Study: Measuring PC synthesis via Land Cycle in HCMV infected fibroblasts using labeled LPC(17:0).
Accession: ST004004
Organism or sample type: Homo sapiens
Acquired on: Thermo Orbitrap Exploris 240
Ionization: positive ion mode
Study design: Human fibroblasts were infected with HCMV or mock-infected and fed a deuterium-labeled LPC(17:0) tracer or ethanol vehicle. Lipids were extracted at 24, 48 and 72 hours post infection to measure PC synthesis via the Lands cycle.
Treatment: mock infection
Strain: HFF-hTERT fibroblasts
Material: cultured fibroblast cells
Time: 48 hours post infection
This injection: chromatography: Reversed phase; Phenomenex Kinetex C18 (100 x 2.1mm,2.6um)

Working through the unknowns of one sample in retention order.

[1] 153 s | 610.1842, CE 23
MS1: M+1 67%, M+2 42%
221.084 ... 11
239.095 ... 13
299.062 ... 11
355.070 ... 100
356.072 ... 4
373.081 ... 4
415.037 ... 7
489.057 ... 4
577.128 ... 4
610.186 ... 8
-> Likely siloxane background ion.

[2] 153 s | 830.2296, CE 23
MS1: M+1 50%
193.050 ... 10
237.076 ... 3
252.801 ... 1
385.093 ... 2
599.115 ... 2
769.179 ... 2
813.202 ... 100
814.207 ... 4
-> Mass differences fit NH3 to 813.202. [M+NH4]+ of C42H36O17; best candidate, uncertain: O=C1OCCOCCOC(=O)c2ccc(cc2)C(=O)OCCOC(=O)c2ccc(cc2)C(=O)OCCOC(=O)c2ccc(cc2)C(=O)OCCOC(=O)c2ccc1cc2.
Structure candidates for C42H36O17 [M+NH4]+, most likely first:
- 54% O=C1OCCOCCOC(=O)c2ccc(cc2)C(=O)OCCOC(=O)c2ccc(cc2)C(=O)OCCOC(=O)c2ccc(cc2)C(=O)OCCOC(=O)c2ccc1cc2
- 46% none of these

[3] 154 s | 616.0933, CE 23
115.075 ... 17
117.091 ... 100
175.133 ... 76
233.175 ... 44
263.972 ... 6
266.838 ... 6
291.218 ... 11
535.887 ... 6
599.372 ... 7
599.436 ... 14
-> Unassigned. The spectrum may be mixed.

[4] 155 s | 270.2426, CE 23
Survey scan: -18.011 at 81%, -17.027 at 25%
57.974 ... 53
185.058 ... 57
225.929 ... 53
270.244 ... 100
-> Tentative composition C16H32NO2+.

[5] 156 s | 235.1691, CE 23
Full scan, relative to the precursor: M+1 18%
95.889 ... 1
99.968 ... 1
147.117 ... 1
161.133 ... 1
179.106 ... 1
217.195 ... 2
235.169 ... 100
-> Mass differences fit C4H8 to 179.106. Assigned ions: 179.106 C11H15O2+, 161.133 C12H17+. Tentative composition C15H23O2+.

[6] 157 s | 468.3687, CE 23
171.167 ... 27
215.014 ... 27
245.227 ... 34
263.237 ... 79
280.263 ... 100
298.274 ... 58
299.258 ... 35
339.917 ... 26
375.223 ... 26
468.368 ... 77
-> Tentative composition C27H50NO5+. A better scan would help confirm this. The spectrum may be mixed.

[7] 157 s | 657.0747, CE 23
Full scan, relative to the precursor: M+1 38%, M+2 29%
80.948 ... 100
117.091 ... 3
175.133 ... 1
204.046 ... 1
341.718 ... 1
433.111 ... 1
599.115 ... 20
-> Likely inorganic or metal-containing ion. A better scan would help confirm this.

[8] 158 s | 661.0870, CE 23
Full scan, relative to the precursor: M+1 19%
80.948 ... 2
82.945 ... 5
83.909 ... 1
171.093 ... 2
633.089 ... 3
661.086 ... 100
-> Likely inorganic or metal-containing ion.
